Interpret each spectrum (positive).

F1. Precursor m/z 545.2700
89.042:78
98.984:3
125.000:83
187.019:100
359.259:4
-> Candidate ion formulas, none certain: C27H46O7PS+ 0.08. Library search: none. RT = 9.7 min

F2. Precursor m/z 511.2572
81.070:9 (C6H9+)
83.086:7 (C6H11+)
95.086:12 (C7H11+)
97.101:7 (C7H13+)
98.984:7
139.016:100
201.035:44
211.206:9 (C14H27O+)
311.258:50 (C19H35O3+)
511.252:6 (C23H43O10S+ precursor)
-> Best ion formula, uncertain: C23H43O10S+. A better scan would help confirm this. Confidence 0.75. RT = 9.7 min

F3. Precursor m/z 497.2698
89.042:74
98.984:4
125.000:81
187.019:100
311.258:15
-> Candidate ion formulas, none certain: C28H42NaO4S+ 0.12. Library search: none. RT = 9.8 min

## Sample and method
Organism: Pseudo-nitzschia delicatissima
Acquired on: Q-Exactive
Study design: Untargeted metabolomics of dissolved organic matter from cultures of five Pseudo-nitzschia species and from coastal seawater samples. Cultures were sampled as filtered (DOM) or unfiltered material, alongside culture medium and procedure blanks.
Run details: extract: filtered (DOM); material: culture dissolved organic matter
Dataset: Pseudonitzschia Metabolomes
Keywords: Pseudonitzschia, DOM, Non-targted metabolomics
